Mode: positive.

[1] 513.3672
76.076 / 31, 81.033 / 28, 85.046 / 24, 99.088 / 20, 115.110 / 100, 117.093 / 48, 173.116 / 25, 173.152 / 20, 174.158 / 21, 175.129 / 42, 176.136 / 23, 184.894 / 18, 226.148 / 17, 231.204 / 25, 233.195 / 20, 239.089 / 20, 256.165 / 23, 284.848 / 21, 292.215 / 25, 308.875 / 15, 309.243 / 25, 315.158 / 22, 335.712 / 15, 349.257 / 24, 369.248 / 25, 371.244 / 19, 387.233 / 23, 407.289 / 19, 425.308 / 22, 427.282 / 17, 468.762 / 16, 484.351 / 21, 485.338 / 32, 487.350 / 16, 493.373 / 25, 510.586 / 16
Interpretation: Neutral losses: C2H4 to 485.338. By mass alone: 174.158 C8H20N3O+, 117.093 C6H13O2+, 76.076 C3H10NO+. Eluted at 489 s.

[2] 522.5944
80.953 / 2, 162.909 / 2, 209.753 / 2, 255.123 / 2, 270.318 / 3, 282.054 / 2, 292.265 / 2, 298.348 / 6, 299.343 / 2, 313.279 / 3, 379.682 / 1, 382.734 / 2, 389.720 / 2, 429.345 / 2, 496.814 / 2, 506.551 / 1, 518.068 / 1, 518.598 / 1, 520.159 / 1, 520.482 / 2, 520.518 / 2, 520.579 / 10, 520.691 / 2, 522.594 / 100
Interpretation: Ion formula probably C36H76N+. A better scan would help confirm this. Eluted at 480 s.

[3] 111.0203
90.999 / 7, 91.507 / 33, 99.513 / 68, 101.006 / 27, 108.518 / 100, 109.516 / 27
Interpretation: Ion formula probably C2H8O3P+. A better scan would help confirm this. Much of the strong signal is not assigned to this ion. Eluted at 475 s.

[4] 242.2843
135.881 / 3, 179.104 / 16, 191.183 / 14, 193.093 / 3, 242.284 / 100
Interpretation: Ion formula probably C16H36N+. Eluted at 506 s.

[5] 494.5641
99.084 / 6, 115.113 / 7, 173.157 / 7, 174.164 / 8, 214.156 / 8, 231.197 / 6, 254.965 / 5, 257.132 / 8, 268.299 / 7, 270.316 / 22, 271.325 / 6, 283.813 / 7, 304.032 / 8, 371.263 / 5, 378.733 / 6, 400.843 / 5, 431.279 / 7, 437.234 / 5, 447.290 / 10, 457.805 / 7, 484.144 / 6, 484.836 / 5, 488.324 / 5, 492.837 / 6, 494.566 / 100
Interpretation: Ion formula probably C34H72N+. Eluted at 478 s.

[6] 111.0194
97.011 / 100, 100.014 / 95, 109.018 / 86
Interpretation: Ion formula probably C2H8O3P+. A better scan would help confirm this. Much of the strong signal is not assigned to this ion. Eluted at 472 s.

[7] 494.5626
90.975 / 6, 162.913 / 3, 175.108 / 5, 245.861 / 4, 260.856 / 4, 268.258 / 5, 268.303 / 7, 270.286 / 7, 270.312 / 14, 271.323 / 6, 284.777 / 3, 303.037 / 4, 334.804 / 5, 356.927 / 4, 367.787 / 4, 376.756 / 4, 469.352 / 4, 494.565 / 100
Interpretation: Ion formula probably C34H72N+. A better scan would help confirm this. Eluted at 514 s.

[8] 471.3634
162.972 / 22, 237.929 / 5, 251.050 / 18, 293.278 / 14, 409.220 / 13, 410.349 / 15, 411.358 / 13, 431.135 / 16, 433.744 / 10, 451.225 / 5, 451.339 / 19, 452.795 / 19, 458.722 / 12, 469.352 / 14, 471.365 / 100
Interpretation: Ion formula probably C25H52NaO6+. Another ion of the same compound would help confirm this. Eluted at 463 s.

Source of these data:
Instrument: maXis
Run type: blank
Method: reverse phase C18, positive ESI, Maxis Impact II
Study: Lululemon clothes study
MassIVE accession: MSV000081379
